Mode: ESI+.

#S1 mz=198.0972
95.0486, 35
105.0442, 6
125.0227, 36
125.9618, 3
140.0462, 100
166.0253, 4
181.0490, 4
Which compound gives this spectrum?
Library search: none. No confident formula. Retention time: 349 s.

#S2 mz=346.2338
86.0958, 100 = C5H12N+
117.9464, 5
197.1254, 5
199.1799, 11 = C11H23N2O+
Which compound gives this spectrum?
Tentative composition C16H32N3O5+. This scan alone may not settle the call. Retention time: 358 s.
Candidates for C16H31N3O5 [M+H]+, with the chance of each: 25% Ile-Ile-Thr, CCC(C)C(N)C(=O)NC(C(=O)NC(C(=O)O)C(C)O)C(C)CC; 8% Leu-Ile-Thr, CCC(C)C(NC(=O)C(N)CC(C)C)C(=O)NC(C(=O)O)C(C)O; 67% something else

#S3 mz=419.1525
119.0386, 5
137.0591, 100 = C8H9O2+
170.1988, 6
246.8815, 5
326.1360, 6
358.1512, 5
Identity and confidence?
Likely formula C16H28O11 ([M+Na]+, ion C16H28NaO11+). This scan alone may not settle the call. Retention time: 376 s.

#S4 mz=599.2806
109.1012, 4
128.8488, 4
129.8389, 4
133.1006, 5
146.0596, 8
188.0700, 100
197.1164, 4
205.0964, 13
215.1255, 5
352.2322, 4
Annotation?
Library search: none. Ranked ion formulas (unconfirmed): C28H43N2O12+ (score 0.14, explains 80%). By mass alone: 133.1006 C10H13+. Retention time: 341 s.

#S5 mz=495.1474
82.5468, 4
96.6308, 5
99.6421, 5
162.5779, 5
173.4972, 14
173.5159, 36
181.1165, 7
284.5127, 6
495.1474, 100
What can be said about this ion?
Ion formula C18H32KO13+; adduct and structure open. Another ion of the same compound would help confirm this. Retention time: 306 s.

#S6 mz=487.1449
84.1727, 4
85.0281, 5 = C4H5O2+
108.0803, 6
110.3191, 4
173.4984, 12
173.5167, 21
179.0333, 100 = C9H7O4+
216.6023, 5
Best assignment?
Tentative composition C21H27O13+. Retention time: 404 s.
Candidates for C21H26O13 [M+H]+, with the chance of each: 35% 5,7-dihydroxychromone-7-O-rutinoside, CC1OC(OCC2OC(Oc3cc(O)c4c(=O)ccoc4c3)C(O)C(O)C2O)C(O)C(O)C1O; 4% CC1OC(OC2C(Oc3cc(O)c4c(=O)ccoc4c3)OC(CO)C(O)C2O)C(O)C(O)C1O; 61% something else

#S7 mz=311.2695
81.9670, 7
84.0802, 100 = C5H10N+
100.9384, 6
121.1381, 7
127.1225, 14 = C7H15N2+
Which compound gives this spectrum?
Likely formula C18H34N2O2 ([M+H]+, ion C18H35N2O2+). Retention time: 369 s.

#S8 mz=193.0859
86.5565, 6
107.0484, 25 = C7H7O+ (C4H6O2 lost)
135.0434, 100 = C8H7O2+ (C3H6O lost)
138.2450, 5
149.3885, 6
173.5026, 33
173.5205, 10
What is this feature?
Ion formula C11H13O3+; adduct and structure open. Retention time: 389 s.
Candidates for C11H12O3 [M+H]+, with the chance of each: 16% Piperonyl acetone, CC(=O)CCc1ccc2c(c1)OCO2; 4% 2,2-dimethyl-4H-1,3-benzodioxine-6-carbaldehyde, CC1(C)OCc2cc(C=O)ccc2O1; 80% something else

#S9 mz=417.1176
113.6490, 4
130.5221, 6
173.4992, 16
173.5184, 14
187.1067, 6
255.0647, 100 = C15H11O4+
Annotation?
Ion formula C21H21O9+; adduct and structure open. This scan alone may not settle the call. Retention time: 405 s.
Candidates for C21H20O9 [M+H]+, with the chance of each: 13% Daidzin, O=c1c(-c2ccc(O)cc2)coc2cc(OC3OC(CO)C(O)C(O)C3O)ccc12; 87% something else

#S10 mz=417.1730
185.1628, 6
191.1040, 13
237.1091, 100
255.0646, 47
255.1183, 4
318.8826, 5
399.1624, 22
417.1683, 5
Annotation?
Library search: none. No confident formula. Mass differences fit C6H12O6 to 237.1091. Retention time: 340 s.

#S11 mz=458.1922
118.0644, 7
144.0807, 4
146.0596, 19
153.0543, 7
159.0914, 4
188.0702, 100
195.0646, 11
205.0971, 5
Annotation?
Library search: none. Ranked ion formulas (unconfirmed): C23H28N3O7+ (score 0.83, explains 86%). The first would be C23H27N3O7 as [M+H]+. Under C23H28N3O7+: peaks explained: 205.0971 C11H13N2O2+, 195.0646 C10H11O4+, 188.0702 C11H10NO2+, 153.0543 C8H9O3+, 146.0596 C9H8NO+, 118.0644 C8H8N+. Retention time: 331 s.

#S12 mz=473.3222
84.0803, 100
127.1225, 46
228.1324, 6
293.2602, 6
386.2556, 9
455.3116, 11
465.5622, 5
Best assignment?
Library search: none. Ranked ion formulas (unconfirmed): C24H45N2O7+ (score 0.89, explains 66%). The first would be C24H44N2O7 as [M+H]+. Under C24H45N2O7+: assigned ions: 127.1225 C7H15N2+, 84.0803 C5H10N+. Retention time: 386 s.

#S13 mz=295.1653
84.0438, 8 = C4H6NO+
86.0959, 100 = C5H12N+
120.0801, 27 = C8H10N+
123.0438, 4 = C7H7O2+
136.0751, 27 = C8H10NO+
147.0435, 3
165.0541, 22 = C9H9O3+
166.0860, 7 = C9H12NO2+
176.9569, 2
182.0805, 6 = C9H12NO3+
230.1040, 3
Identity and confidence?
[M+H]+ of C15H22N2O4; a weak lead is H-Leu-Tyr-OH, CC(C)CC(N)C(=O)NC(Cc1ccc(O)cc1)C(=O)O or something close to it. Likely class: Carboxylic acids and derivatives. Retention time: 351 s.
Candidates for C15H22N2O4 [M+H]+, with the chance of each: 55% H-Leu-Tyr-OH, CC(C)CC(N)C(=O)NC(Cc1ccc(O)cc1)C(=O)O; 9% Ile-Tyr, CCC(C)C(N)C(=O)NC(Cc1ccc(O)cc1)C(=O)O; 36% something else

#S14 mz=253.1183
93.0688, 3
94.9313, 3
120.0801, 100 = C8H10N+
162.0909, 6 = C10H12NO+ (C2H5NO3 lost)
166.0859, 11 = C9H12NO2+ (C3H5NO2 lost)
Which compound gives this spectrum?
[M+H]+ of C12H16N2O4; a weak lead is Ser-phe, NC(CO)C(=O)NC(Cc1ccccc1)C(=O)O or something close to it. Likely class: Carboxylic acids and derivatives. Retention time: 311 s.
Candidates for C12H16N2O4 [M+H]+, with the chance of each: 12% Ser-phe, NC(CO)C(=O)NC(Cc1ccccc1)C(=O)O; 88% something else

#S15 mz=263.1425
86.0959, 100 = C5H12N+
86.8946, 4
104.0522, 12 = C4H10NS+
133.0308, 12 = C5H9O2S+
150.0574, 7 = C5H12NO2S+
190.8865, 5
199.0817, 6
Which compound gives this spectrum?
Likely formula C11H22N2O3S ([M+H]+, ion C11H23N2O3S+). Likely class: Carboxylic acids and derivatives. Retention time: 350 s.
Candidates for C11H22N2O3S [M+H]+, with the chance of each: 17% Leu-met, CSCCC(NC(=O)C(N)CC(C)C)C(=O)O; 7% H-Ile-Met-OH, CCC(C)C(N)C(=O)NC(CCSC)C(=O)O; 76% something else

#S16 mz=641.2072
111.8839, 3
151.0384, 100 = C8H7O3+
324.3792, 3
422.7298, 4
603.4050, 4
What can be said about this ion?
Tentative composition C29H37O16+. Retention time: 299 s.

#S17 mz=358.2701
96.0802, 7 = C6H10N+
114.0907, 60 = C6H12NO+ from *C(=O)CCCCCN
132.1012, 10 = C6H14NO2+ from *NCCCCCC(=O)O
209.1644, 21 = C12H21N2O+
227.1750, 34 = C12H23N2O2+ from *C(=O)CCCCCNC(=O)CCCCCN
228.1590, 100 = C12H22NO3+ from *CCCCCC(=O)NCCCCCC(=O)O
245.1857, 40 = C12H25N2O3+ from *NCCCCCC(=O)NCCCCCC(=O)O
322.2489, 8
340.2595, 21
341.2436, 19
358.2701, 16 = C18H36N3O4+ precursor
Best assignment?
Likely 6-[6-(6-aminohexanoylamino)hexanoylamino]hexanoic acid, NCCCCCC(=O)NCCCCCC(=O)NCCCCCC(=O)O (C18H35N3O4, [M+H]+). Retention time: 401 s.
Candidates for C18H35N3O4 [M+H]+, with the chance of each: 71% 6-[6-(6-aminohexanoylamino)hexanoylamino]hexanoic acid, NCCCCCC(=O)NCCCCCC(=O)NCCCCCC(=O)O; 29% something else

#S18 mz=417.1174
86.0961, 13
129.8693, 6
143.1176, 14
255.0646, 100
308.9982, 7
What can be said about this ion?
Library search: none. No confident formula. By mass alone: 143.1176 C7H15N2O+, 86.0961 C5H12N+. Retention time: 351 s.

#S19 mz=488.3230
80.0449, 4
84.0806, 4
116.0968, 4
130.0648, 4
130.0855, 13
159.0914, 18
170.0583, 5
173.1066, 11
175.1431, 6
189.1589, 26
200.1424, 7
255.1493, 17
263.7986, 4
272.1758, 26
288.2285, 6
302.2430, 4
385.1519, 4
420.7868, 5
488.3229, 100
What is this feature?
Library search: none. Ranked ion formulas (unconfirmed): C26H42N5O4+ (score 0.11, explains 76%). By mass alone: 173.1066 C11H13N2+, 159.0914 C10H11N2+, 130.0855 C6H12NO2+, 130.0648 C9H8N+, 84.0806 C5H10N+. Retention time: 348 s.

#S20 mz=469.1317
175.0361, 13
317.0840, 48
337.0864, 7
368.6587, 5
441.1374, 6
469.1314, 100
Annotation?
Likely formula C19H26O12 ([M+Na]+, ion C19H26NaO12+). Retention time: 358 s.

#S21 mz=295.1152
84.0439, 14 = C4H6NO+
120.0801, 51 = C8H10N+
127.8862, 5
136.0752, 14 = C8H10NO+
150.0768, 100 = C6H8N5+
166.0856, 12
231.2607, 5
What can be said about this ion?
Tentative composition C11H15N6O4+. Retention time: 363 s.
Candidates for C11H14N6O4 [M+H]+, with the chance of each: 16% CNc1ncnc2c1ncn2C1OC(C(=O)O)C(N)C1O; 4% CC(O)C(NC(=O)N(C)c1ncnc2nc[nH]c12)C(=O)O; 80% something else

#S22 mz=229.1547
86.0958, 54 = C5H12N+
87.9437, 4
116.0699, 100 = C5H10NO2+
160.2054, 4
What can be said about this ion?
[M+H]+ of C11H20N2O3; a weak lead is H-Ile-Pro-OH, CCC(C)C(N)C(=O)N1CCCC1C(=O)O or something close to it. Likely class: Carboxylic acids and derivatives. Retention time: 315 s.
Candidates for C11H20N2O3 [M+H]+, with the chance of each: 28% H-Ile-Pro-OH, CCC(C)C(N)C(=O)N1CCCC1C(=O)O; 10% Leucylproline, CC(C)CC(N)C(=O)N1CCCC1C(=O)O; 62% something else

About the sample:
Source: Sorghum bicolor
Mass spectrometer: Orbitrap Fusion
Study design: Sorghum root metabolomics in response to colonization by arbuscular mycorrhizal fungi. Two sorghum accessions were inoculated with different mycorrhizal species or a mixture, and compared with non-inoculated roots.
Material: root
Strain: accession PI29
Method: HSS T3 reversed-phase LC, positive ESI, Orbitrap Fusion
Dataset: Sorghum Root Metabolomics
Accession: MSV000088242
